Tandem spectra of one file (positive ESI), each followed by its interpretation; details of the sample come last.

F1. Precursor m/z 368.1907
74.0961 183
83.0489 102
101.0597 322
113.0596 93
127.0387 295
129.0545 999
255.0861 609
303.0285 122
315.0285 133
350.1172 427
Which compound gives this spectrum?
Small ions: 129.0545 C6H9O3+, 127.0387 C6H7O3+, 113.0596 C6H9O2+, 101.0597 C5H9O2+, 83.0489 C5H7O+, 74.0961 C4H12N+. RT = 0.9 min

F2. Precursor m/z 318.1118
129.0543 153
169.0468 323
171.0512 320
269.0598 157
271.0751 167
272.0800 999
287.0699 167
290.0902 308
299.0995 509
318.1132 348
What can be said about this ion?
Precursor loses CH5N to 287.0699. Small ions: 129.0543 C6H9O3+. RT = 0.8 min

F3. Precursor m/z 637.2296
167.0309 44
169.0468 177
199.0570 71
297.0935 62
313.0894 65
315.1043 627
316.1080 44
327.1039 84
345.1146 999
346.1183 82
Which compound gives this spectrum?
Tentative formulas, best first: C25H42NaO17+ (100% of fragment height). If right, neutral C25H42O17, [M+Na]+. Assuming C25H42NaO17+: fragments: 345.1146 C13H22NaO9+, 327.1039 C13H20NaO8+, 315.1043 C12H20NaO8+, 313.0894 C12H18NaO8+, 297.0935 C12H18NaO7+, 199.0570 C7H12NaO5+, 169.0468 C6H10NaO4+, 167.0309 C6H8NaO4+. RT = 0.7 min

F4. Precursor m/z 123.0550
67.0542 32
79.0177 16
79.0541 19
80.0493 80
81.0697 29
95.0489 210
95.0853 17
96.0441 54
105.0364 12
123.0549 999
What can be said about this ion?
Composition C6H7N2O+; not identified further. RT = 0.8 min

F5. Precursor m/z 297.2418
67.0542 248 C5H7+
71.0855 338 C5H11+
81.0697 410 C6H9+
95.0853 394 C7H11+
99.0803 371 C6H11O+
109.1010 229 C8H13+
152.0702 525
169.0467 999
233.0442 230
279.2312 566 C18H31O2+ (loss of H2O)
Annotation?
Composition C18H33O3+; not identified further. (p = 1.00). RT = 0.8 min

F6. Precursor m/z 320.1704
70.0582 68
83.0490 216 C5H7O+
101.0596 999 C5H9O2+
129.0544 542 C6H9O3+
163.1115 97 C11H15O+
229.1059 71 C11H17O5+ (loss of C3H9NO2)
257.1027 103
257.1532 75
274.0369 93
279.0429 91
Annotation?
Tentative composition C14H26NO7+. This scan alone may not settle the call. (p = 0.59). RT = 0.9 min

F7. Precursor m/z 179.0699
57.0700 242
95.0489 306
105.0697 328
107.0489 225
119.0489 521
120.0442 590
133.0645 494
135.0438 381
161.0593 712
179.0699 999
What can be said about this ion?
Precursor loses H2O to 161.0593, CH2O2 to 133.0645, C2H4O2 to 119.0489, C2H2O3 to 105.0697. Small ions: 107.0489 C7H7O+, 105.0697 C8H9+, 95.0489 C6H7O+, 57.0700 C4H9+. RT = 0.8 min

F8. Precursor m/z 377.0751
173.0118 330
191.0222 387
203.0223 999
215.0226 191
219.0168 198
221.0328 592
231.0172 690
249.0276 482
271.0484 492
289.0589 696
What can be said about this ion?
Likely metal adduct ion. (p = 0.51). RT = 0.8 min

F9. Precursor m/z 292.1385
83.0490 257 C5H7O+
101.0595 999 C5H9O2+
111.0439 69 C6H7O2+
113.0594 59 C6H9O2+
129.0544 485 C6H9O3+
229.1067 118 C11H17O5+ (loss of CH5NO2)
239.0909 126 C12H15O5+ (loss of 2 H2O + NH3)
257.0796 209
257.1020 246 C12H17O6+ (loss of H2O + NH3)
275.0908 83
What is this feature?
Ion C12H22NO7+, likely [M+NH4]+ of C12H18O7; structure open. (p = 0.88). RT = 0.8 min

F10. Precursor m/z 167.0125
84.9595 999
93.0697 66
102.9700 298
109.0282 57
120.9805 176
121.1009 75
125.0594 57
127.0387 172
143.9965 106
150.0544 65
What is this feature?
Probably not a sample metabolite as such: calcium adduct ion, CaC5H7N2O2+. (p = 0.61). RT = 0.8 min

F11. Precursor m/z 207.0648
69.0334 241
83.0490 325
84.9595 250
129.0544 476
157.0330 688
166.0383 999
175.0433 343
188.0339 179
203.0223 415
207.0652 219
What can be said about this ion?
Tentative composition C11H11O4+. The call may need more than this one scan. Much of the strong signal is not assigned to this ion. RT = 0.8 min

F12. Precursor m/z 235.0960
161.0956 180 C11H13O+ (loss of C2H2O3)
174.0671 110 C11H10O2+•
175.0749 330 C11H11O2+ (loss of C2H4O2)
185.0592 162 C12H9O2+ (loss of CH6O2)
189.0906 381 C12H13O2+ (loss of CH2O2)
191.0699 282 C11H11O3+ (loss of C2H4O)
193.0491 67 C10H9O4+ (loss of C3H6)
207.0645 121 C11H11O4+ (loss of C2H4)
217.0846 999 C13H13O3+ (loss of H2O)
235.0953 749 C13H15O4+ precursor
Best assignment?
Ion C13H15O4+, likely [M+H]+ of C13H14O4; structure open. (p = 0.83). RT = 0.9 min

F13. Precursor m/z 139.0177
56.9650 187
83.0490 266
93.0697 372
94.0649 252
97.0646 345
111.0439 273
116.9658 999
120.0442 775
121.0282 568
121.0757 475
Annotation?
No annotation. RT = 0.7 min

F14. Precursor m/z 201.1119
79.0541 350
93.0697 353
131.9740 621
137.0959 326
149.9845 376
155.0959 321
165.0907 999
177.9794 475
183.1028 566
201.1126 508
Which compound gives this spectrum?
Ion C10H17O4+, likely [M+H]+ of C10H16O4; structure open. RT = 0.8 min

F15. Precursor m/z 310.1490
83.0489 196 C5H7O+
101.0595 999 C5H9O2+
111.0438 65 C6H7O2+
113.0594 72 C6H9O2+
129.0543 565 C6H9O3+
193.0854 42 C11H13O3+
211.0959 50 C11H15O4+ (loss of CH9NO4)
229.1064 113 C11H17O5+ (loss of CH7NO3)
239.0908 443 C12H15O5+ (loss of H9NO3)
257.1013 486 C12H17O6+ (loss of 2 H2O + NH3)
Which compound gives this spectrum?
Ion C12H24NO8+, likely [M+NH4]+ of C12H20O8; structure open. (p = 0.81). RT = 0.8 min

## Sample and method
Sample origin: Alternaria
Instrument: Q Exactive
Method: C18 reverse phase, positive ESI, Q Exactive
Material: fungal culture extract
Extract: ethyl acetate
Time: 3 weeks
Data set: Chemical and Genetic Fungal Diversity
